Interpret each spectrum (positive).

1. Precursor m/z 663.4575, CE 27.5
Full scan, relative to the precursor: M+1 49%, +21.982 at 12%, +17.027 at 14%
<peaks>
> 57.070,"14" = C4H9+
> 91.951,"42"
> 356.870,"8"
> 439.203,"16" = C26H32O4P+
> 466.419,"10"
> 495.268,"100" = C30H40O4P+
> 551.330,"33" = C34H48O4P+
> 568.072,"9"
</peaks>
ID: Likely Tris(2,4-di-tert-butylphenyl)phosphate, CC(C)(C)c1ccc(OP(=O)(Oc2ccc(C(C)(C)C)cc2C(C)(C)C)Oc2ccc(C(C)(C)C)cc2C(C)(C)C)c(C(C)(C)C)c1 (C42H63O4P, [M+H]+). Eluted at 23.1 min.
Chance of each structure for C42H63O4P [M+H]+: 0.75 Tris(2,4-di-tert-butylphenyl)phosphate, CC(C)(C)c1ccc(OP(=O)(Oc2ccc(C(C)(C)C)cc2C(C)(C)C)Oc2ccc(C(C)(C)C)cc2C(C)(C)C)c(C(C)(C)C)c1; 0.04 tris(3,5-ditert-butylphenyl) phosphate, CC(C)(C)c1cc(OP(=O)(Oc2cc(C(C)(C)C)cc(C(C)(C)C)c2)Oc2cc(C(C)(C)C)cc(C(C)(C)C)c2)cc(C(C)(C)C)c1; 0.21 none of these

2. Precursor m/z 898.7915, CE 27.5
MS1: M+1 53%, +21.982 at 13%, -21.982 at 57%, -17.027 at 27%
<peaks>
> 81.070,"40" = C6H9+
> 81.890,"21"
> 91.951,"100"
> 95.086,"31" = C7H11+
> 97.102,"25" = C7H13+
> 109.102,"41" = C8H13+
> 599.502,"31" = C39H67O4+
> 601.521,"78" = C39H69O4+
> 608.103,"24"
> 705.817,"30"
</peaks>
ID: The ion is C57H104NO6+. This scan alone may not settle the call. Eluted at 23.1 min.

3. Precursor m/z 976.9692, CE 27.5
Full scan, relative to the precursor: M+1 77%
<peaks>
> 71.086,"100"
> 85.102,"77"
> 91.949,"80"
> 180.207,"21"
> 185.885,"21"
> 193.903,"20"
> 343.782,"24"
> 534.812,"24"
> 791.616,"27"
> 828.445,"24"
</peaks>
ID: Small ions: 85.102 C6H13+, 71.086 C5H11+. Eluted at 23.1 min.

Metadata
Source: Mus musculus
Instrument: Thermo Q Exactive Orbitrap
Study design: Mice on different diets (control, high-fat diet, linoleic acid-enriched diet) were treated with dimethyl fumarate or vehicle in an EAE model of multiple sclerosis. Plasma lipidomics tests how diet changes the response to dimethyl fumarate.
Run details: material: blood plasma; treatment: dimethyl fumarate; medium: high-fat diet; sample source: Plasma
Study: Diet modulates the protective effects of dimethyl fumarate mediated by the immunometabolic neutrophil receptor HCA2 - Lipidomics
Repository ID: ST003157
